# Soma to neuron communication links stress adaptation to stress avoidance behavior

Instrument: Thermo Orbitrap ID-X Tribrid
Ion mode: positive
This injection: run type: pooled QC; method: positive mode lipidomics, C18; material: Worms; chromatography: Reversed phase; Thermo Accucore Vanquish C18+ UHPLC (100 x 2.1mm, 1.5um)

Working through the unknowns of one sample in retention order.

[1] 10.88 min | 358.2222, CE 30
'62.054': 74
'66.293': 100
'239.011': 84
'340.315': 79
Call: Ion formula probably C18H32NO6+. This ion alone may not settle the call. Much of the strong signal is not assigned to this ion. The spectrum may be mixed.

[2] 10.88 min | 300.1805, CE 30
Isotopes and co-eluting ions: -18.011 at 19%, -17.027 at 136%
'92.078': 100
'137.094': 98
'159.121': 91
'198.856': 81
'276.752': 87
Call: Ion formula probably C15H26NO5+. This ion alone may not settle the call. Much of the strong signal is not assigned to this ion.

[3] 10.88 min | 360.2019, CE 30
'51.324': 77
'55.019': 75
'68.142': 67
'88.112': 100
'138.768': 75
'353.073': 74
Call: Ion formula probably C17H30NO7+. This ion alone may not settle the call. Much of the strong signal is not assigned to this ion. The spectrum may be mixed.

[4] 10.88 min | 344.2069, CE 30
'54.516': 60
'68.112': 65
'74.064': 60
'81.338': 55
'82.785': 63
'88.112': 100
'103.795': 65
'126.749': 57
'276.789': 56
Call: Ion formula probably C17H30NO6+. This ion alone may not settle the call. Much of the strong signal is not assigned to this ion. The spectrum may be mixed.

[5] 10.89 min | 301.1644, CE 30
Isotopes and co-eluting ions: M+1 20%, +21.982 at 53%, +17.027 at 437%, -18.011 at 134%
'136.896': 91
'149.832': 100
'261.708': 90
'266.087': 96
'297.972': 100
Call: Ion formula probably C15H25O6+. This ion alone may not settle the call. Much of the strong signal is not assigned to this ion.

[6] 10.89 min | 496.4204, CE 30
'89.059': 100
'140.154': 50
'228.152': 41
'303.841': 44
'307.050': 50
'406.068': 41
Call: Ion formula C26H58NO7+; adduct and structure open. A better scan would help confirm this. Much of the strong signal is not assigned to this ion. The spectrum may be mixed.

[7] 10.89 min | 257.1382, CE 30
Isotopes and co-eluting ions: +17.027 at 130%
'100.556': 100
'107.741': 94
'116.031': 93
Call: Ion formula probably C13H21O5+. This ion alone may not settle the call.

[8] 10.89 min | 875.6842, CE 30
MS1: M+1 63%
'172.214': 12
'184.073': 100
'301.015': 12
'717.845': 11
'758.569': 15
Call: Likely the lipid PC 40:2;O (C48H92NO9P, [M+NH4]+).
Assigned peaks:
m/z 184.073 C5H15NO4P+
m/z 758.569 C42H81NO8P+ (loss of C6H15NO)

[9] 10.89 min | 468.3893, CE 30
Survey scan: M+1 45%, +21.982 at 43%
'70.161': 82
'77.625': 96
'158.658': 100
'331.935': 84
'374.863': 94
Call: Ion formula probably C24H54NO7+. A better scan would help confirm this. Much of the strong signal is not assigned to this ion.

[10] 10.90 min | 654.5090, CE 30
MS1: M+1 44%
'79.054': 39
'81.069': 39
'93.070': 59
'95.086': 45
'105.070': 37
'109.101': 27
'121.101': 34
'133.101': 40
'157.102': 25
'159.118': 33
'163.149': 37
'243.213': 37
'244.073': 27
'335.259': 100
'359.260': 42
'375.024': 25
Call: Ion formula probably C41H68NO5+.
Assigned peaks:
m/z 79.054 C6H7+
m/z 81.069 C6H9+
m/z 93.070 C7H9+
m/z 95.086 C7H11+
m/z 105.070 C8H9+
m/z 109.101 C8H13+
m/z 121.101 C9H13+
m/z 133.101 C10H13+
m/z 157.102 C12H13+
m/z 163.149 C12H19+
m/z 244.073 C14H12O4+•
m/z 335.259 C24H33N+•
m/z 359.260 C26H33N+•

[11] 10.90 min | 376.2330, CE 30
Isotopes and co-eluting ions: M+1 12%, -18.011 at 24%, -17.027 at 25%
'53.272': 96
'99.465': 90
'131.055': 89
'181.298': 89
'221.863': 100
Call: Ion formula probably C18H34NO7+. A better scan would help confirm this. Much of the strong signal is not assigned to this ion.

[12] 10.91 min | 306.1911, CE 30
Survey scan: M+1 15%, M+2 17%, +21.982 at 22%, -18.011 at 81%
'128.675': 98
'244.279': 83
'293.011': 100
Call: Ion formula probably C14H28NO6+. This ion alone may not settle the call. Much of the strong signal is not assigned to this ion.

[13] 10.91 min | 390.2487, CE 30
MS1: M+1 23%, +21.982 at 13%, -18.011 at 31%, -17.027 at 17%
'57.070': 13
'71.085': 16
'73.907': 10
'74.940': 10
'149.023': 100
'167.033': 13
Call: Low-mass fragments fit 71.085 C5H11+, 57.070 C4H9+. No confident formula. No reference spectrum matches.

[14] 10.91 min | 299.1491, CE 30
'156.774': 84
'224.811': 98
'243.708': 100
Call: Ion formula probably C15H23O6+. This ion alone may not settle the call. Much of the strong signal is not assigned to this ion. The spectrum may be mixed.

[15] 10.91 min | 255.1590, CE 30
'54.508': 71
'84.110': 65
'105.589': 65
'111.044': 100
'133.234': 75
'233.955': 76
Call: Ion formula probably C14H23O4+. A better scan would help confirm this. Much of the strong signal is not assigned to this ion. The spectrum may be mixed.

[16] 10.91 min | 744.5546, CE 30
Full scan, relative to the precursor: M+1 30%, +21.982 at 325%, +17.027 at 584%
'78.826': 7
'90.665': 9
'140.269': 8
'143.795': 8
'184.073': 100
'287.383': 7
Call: C41H79NO8P+; most likely C41H78NO8P as [M+H]+. No structure assigned. Likely class: Glycerophospholipids. A better scan would help confirm this.
Assigned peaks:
m/z 184.073 C5H15NO4P+

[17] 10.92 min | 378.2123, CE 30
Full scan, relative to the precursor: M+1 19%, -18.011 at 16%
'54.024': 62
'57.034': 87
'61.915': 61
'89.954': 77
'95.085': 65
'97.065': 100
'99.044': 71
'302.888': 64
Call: C17H32NO8+; most likely C17H28O8 as [M+NH4]+. No structure assigned. A better scan would help confirm this.
Possible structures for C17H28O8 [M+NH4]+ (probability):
C(OCC(COCC1CO1)(COCC1CO1)COCC1CO1)C1CO1 34%
CCC(=O)OCC(COC(=O)CC)(COC(=O)CC)COC(=O)CC 5%
not listed 61%
Assigned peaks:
m/z 57.034 C3H5O+
m/z 95.085 C7H11+
m/z 97.065 C6H9O+
m/z 99.044 C5H7O2+

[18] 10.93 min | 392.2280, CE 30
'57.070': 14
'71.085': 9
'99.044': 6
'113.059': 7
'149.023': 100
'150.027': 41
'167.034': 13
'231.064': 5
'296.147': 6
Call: Ion formula probably C18H34NO8+. This spectrum alone may not be enough to confirm it. The spectrum may be mixed.
Assigned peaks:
m/z 57.070 C4H9+
m/z 71.085 C5H11+
m/z 99.044 C5H7O2+
m/z 113.059 C6H9O2+
m/z 149.023 C8H5O3+
m/z 167.034 C8H7O4+

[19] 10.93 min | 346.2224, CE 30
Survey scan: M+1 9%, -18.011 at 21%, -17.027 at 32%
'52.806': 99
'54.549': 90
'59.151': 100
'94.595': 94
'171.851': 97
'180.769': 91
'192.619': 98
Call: Ion formula probably C17H32NO6+. A better scan would help confirm this. Much of the strong signal is not assigned to this ion.

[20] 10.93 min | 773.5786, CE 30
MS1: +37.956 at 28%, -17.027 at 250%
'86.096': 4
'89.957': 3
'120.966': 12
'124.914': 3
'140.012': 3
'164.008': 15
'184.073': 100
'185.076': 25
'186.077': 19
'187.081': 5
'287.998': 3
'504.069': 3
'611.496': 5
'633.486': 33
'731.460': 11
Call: Ion formula probably C42H82N2O8P+. This ion alone may not settle the call.
Assigned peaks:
m/z 184.073 C5H15NO4P+
m/z 633.486 C35H70O7P+ (loss of C7H12N2O)

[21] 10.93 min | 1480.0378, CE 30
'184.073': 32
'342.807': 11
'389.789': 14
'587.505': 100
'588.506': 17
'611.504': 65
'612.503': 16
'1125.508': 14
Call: Ion formula probably C82H149N2O16P2+. This ion alone may not settle the call. Much of the strong signal is not assigned to this ion.

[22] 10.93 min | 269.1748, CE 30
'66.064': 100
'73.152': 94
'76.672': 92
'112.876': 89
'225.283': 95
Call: Ion formula probably C15H25O4+. This ion alone may not settle the call. Much of the strong signal is not assigned to this ion. The spectrum may be mixed.
